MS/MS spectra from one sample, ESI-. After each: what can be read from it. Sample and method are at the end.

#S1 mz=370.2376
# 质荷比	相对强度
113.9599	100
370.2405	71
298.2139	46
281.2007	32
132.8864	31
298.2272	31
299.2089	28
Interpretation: Ion formula probably C23H32NO3-. A better scan would help confirm this. Much of the strong signal is not assigned to this ion. RT = 1.6 min Collision energy 20.

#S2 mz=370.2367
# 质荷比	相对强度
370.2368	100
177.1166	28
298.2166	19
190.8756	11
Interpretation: Ion formula probably C23H32NO3-. A better scan would help confirm this. Confidence 0.82. RT = 1.7 min Collision energy 20.
Ranked candidates for C23H33NO3 [M-H]-: C=CC1(C)C=C2CCC3C(C)(C(=O)NCCC(=O)O)CCCC3(C)C2=CC1 0.20 | CC(C)c1ccc2c(c1)CCC1C(C)(C(=O)NCCC(=O)O)CCCC21C 0.08 | none of these 0.72
Annotated peaks: 177.1166 C11H15NO-• | 298.2166 C20H28NO- loss of C3H4O2 | 370.2368 precursor

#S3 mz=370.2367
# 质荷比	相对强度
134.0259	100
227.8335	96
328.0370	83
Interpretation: Ion formula probably C23H32NO3-. A better scan would help confirm this. RT = 1.7 min Collision energy 20.

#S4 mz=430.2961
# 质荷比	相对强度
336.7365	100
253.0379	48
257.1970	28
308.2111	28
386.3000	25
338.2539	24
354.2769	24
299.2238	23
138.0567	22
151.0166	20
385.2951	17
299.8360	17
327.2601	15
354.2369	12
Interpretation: Small ions: 138.0567 C7H8NO2-. No confident formula. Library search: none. RT = 1.7 min Collision energy 20.

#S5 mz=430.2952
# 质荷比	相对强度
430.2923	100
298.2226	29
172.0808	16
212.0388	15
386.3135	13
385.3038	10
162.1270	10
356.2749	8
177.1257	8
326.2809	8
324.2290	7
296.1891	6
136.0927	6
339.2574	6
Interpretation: No confident formula. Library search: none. RT = 1.7 min Collision energy 20.

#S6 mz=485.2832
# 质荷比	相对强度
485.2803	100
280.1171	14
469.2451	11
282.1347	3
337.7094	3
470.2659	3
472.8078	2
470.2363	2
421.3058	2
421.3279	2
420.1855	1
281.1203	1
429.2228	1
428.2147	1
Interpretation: Ion formula probably C29H42O4P-. A better scan would help confirm this. RT = 1.8 min Collision energy 20.

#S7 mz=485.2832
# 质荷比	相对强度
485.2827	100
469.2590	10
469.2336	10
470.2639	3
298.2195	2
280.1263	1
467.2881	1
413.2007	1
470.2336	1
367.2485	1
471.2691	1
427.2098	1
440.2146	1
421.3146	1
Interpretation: Ion formula probably C29H42O4P-. A better scan would help confirm this. RT = 1.8 min Collision energy 20.

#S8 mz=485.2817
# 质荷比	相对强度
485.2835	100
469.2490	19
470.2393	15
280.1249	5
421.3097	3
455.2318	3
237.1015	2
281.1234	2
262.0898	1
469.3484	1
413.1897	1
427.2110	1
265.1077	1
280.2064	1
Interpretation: [M-H]- of C29H43O4P; best candidate, uncertain: CC(C)(C)c1cc2c(c(C(C)(C)C)c1)OP(=O)(O)Oc1c(cc(C(C)(C)C)cc1C(C)(C)C)C2. A better scan would help confirm this. Confidence 0.58. RT = 1.8 min Collision energy 20.
Ranked candidates for C29H43O4P [M-H]-: CC(C)(C)c1cc2c(c(C(C)(C)C)c1)OP(=O)(O)Oc1c(cc(C(C)(C)C)cc1C(C)(C)C)C2 0.58 | none of these 0.42
Annotated peaks: 280.1249 C15H21O3P-• | 413.1897 C24H30O4P- loss of C5H12 | 469.2490 C28H38O4P- loss of CH4 | 485.2835 precursor

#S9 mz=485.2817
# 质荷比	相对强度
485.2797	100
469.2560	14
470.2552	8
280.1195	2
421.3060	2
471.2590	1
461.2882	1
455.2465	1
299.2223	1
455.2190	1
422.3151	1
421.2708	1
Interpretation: Ion formula probably C29H42O4P-. A better scan would help confirm this. RT = 1.8 min Collision energy 20.

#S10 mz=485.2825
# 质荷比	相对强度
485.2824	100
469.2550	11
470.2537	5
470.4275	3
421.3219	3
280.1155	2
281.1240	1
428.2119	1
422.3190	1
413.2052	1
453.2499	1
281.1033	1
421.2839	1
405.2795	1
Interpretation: Ion formula probably C29H42O4P-. A better scan would help confirm this. RT = 1.8 min Collision energy 20.

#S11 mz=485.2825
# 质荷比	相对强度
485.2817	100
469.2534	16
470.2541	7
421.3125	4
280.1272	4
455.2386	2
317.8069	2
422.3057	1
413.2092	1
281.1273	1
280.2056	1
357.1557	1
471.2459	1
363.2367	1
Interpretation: [M-H]- of C29H43O4P; best candidate, uncertain: CC(C)(C)c1cc2c(c(C(C)(C)C)c1)OP(=O)(O)Oc1c(cc(C(C)(C)C)cc1C(C)(C)C)C2. A better scan would help confirm this. Confidence 0.58. RT = 1.8 min Collision energy 20.
Ranked candidates for C29H43O4P [M-H]-: CC(C)(C)c1cc2c(c(C(C)(C)C)c1)OP(=O)(O)Oc1c(cc(C(C)(C)C)cc1C(C)(C)C)C2 0.58 | none of these 0.42
Annotated peaks: 455.2386 C27H36O4P- loss of C2H6 | 469.2534 C28H38O4P- loss of CH4 | 485.2817 precursor

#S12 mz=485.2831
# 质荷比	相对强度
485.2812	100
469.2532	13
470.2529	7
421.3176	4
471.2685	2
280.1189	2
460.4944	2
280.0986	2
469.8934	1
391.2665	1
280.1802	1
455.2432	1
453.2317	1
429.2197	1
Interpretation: Ion formula probably C29H42O4P-. A better scan would help confirm this. RT = 1.8 min Collision energy 20.

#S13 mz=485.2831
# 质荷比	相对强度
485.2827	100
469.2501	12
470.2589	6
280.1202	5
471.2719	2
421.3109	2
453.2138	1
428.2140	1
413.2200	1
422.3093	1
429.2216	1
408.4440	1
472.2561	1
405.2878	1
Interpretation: [M-H]- of C29H43O4P; best candidate, uncertain: CC(C)(C)c1cc2c(c(C(C)(C)C)c1)OP(=O)(O)Oc1c(cc(C(C)(C)C)cc1C(C)(C)C)C2. A better scan would help confirm this. Confidence 0.58. RT = 1.8 min Collision energy 20.
Ranked candidates for C29H43O4P [M-H]-: CC(C)(C)c1cc2c(c(C(C)(C)C)c1)OP(=O)(O)Oc1c(cc(C(C)(C)C)cc1C(C)(C)C)C2 0.58 | none of these 0.42
Annotated peaks: 429.2216 C25H34O4P- loss of C4H8 | 469.2501 C28H38O4P- loss of CH4 | 470.2589 C28H39O4P-• | 485.2827 precursor

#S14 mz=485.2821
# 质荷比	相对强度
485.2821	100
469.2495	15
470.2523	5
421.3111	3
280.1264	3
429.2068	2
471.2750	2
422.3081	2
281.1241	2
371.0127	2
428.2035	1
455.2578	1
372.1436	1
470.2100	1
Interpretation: Ion formula probably C29H42O4P-. A better scan would help confirm this. RT = 1.8 min Collision energy 20.

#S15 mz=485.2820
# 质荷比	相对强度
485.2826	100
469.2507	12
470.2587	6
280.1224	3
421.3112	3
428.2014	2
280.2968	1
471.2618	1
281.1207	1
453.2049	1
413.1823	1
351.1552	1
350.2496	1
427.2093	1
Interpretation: [M-H]- of C29H43O4P; best candidate, uncertain: CC(C)(C)c1cc2c(c(C(C)(C)C)c1)OP(=O)(O)Oc1c(cc(C(C)(C)C)cc1C(C)(C)C)C2. A better scan would help confirm this. Confidence 0.58. RT = 1.8 min Collision energy 20.
Ranked candidates for C29H43O4P [M-H]-: CC(C)(C)c1cc2c(c(C(C)(C)C)c1)OP(=O)(O)Oc1c(cc(C(C)(C)C)cc1C(C)(C)C)C2 0.58 | none of these 0.42
Annotated peaks: 280.1224 C15H21O3P-• | 469.2507 C28H38O4P- loss of CH4 | 470.2587 C28H39O4P-• | 485.2826 precursor

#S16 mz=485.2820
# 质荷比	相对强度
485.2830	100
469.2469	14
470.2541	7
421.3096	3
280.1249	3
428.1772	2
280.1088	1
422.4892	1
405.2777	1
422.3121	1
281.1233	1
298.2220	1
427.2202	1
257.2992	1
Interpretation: Ion formula probably C29H42O4P-. A better scan would help confirm this. RT = 1.8 min Collision energy 20.

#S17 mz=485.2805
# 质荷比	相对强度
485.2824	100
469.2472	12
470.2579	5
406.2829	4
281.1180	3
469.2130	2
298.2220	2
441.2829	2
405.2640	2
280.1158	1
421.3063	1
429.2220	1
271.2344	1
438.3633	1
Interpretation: Ion formula probably C29H42O4P-. A better scan would help confirm this. RT = 1.8 min Collision energy 20.

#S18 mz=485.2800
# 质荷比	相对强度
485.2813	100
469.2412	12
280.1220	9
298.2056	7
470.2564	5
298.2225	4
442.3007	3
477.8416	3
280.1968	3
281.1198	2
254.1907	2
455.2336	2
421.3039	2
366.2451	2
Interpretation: Ion formula probably C29H42O4P-. A better scan would help confirm this. RT = 1.8 min Collision energy 20.

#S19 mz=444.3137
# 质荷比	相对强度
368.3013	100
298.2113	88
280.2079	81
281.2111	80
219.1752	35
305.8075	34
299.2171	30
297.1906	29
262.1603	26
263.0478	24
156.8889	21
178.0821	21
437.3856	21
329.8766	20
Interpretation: Ion formula probably C27H42NO4-. A better scan would help confirm this. Much of the strong signal is not assigned to this ion. RT = 1.8 min Collision energy 20.

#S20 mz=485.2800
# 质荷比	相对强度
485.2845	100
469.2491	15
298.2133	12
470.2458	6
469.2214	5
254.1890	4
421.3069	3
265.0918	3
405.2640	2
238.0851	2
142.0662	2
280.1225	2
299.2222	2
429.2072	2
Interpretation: Ion formula probably C29H42O4P-. A better scan would help confirm this. RT = 1.8 min Collision energy 20.

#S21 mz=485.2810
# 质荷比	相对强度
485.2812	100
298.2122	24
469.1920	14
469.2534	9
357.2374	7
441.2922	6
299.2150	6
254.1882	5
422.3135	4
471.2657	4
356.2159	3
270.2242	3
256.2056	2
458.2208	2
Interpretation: Ion formula probably C29H42O4P-. A better scan would help confirm this. RT = 1.9 min Collision energy 20.

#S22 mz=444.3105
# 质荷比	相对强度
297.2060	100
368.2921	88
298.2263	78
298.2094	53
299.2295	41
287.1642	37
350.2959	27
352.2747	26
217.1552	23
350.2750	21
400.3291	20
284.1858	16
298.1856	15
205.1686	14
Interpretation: Ion formula probably C27H42NO4-. A better scan would help confirm this. RT = 1.9 min Collision energy 20.

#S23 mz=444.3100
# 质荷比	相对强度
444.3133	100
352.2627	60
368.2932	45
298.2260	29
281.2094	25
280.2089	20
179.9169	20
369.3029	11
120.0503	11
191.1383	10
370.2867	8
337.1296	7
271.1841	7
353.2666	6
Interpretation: Ion formula probably C27H42NO4-. A better scan would help confirm this. RT = 1.9 min Collision energy 20.

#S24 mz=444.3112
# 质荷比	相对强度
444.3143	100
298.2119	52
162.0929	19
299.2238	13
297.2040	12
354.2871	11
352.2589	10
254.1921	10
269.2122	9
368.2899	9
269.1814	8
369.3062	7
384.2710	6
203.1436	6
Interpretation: Ion formula probably C27H42NO4-. A better scan would help confirm this. RT = 1.9 min Collision energy 20.

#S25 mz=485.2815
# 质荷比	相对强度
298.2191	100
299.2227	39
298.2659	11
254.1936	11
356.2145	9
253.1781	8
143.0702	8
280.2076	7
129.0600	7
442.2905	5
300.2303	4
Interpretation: Ion formula probably C31H37N2O3-. Confidence 0.58. RT = 1.9 min Collision energy 20.
Ranked candidates for C31H38N2O3 [M-H]-: CC(C)c1ccc2c(c1)CCC1C(C)(C(=O)NC(Cc3c[nH]c4ccccc34)C(=O)O)CCCC21C 0.21 | none of these 0.79
Annotated peaks: 280.2076 C20H26N- | 298.2191 C20H28NO-

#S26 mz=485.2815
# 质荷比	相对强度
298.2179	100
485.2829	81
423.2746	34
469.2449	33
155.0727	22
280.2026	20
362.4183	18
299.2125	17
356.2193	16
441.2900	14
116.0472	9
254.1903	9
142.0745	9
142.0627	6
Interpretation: Ion formula probably C31H37N2O3-. Confidence 0.58. RT = 1.9 min Collision energy 20.
Ranked candidates for C31H38N2O3 [M-H]-: CC(C)c1ccc2c(c1)CCC1C(C)(C(=O)NC(Cc3c[nH]c4ccccc34)C(=O)O)CCCC21C 0.21 | C=CC1(C)CC=C2C(=CCC3C(C)(C(=O)NC(Cc4c[nH]c5ccccc45)C(=O)O)CCCC23C)C1 (in silico) 0.04 | C=C(C)C1=CC2=CCC3C(C)(C(=O)NC(Cc4c[nH]c5ccccc45)C(=O)O)CCCC3(C)C2CC1 (in silico) 0.03 | none of these 0.72
Annotated peaks: 254.1903 C18H24N- | 280.2026 C17H28O3-• | 298.2179 C20H28NO- | 299.2125 C19H27N2O- | 441.2900 C30H37N2O- loss of CO2 | 485.2829 precursor

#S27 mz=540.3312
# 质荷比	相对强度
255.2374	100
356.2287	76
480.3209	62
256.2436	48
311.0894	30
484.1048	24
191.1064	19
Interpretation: Ion formula probably C25H51NO9P-. RT = 1.9 min Collision energy 20.

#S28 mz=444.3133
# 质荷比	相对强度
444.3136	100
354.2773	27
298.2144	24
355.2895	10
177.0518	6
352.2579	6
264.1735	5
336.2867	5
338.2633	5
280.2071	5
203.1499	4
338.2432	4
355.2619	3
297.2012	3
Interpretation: Ion formula probably C27H42NO4-. Confidence 0.80. RT = 1.9 min Collision energy 20.
Annotated peaks: 264.1735 C16H24O3-• | 280.2071 C20H26N- | 338.2633 C24H34O-• | 355.2619 C24H35O2- loss of C3H7NO2 | 355.2895 C24H37NO-• | 444.3136 precursor

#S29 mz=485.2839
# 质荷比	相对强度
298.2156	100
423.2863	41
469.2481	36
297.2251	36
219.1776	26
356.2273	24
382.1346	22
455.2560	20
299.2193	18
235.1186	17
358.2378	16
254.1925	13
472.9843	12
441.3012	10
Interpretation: Ion formula probably C29H42O4P-. A better scan would help confirm this. RT = 1.9 min Collision energy 20.

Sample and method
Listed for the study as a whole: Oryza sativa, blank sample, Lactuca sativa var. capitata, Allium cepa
MS platform: Waters Xevo G2 Q-Tof
Sample: organism: Zingiber mioga; tissue: spike inflorescence
Study: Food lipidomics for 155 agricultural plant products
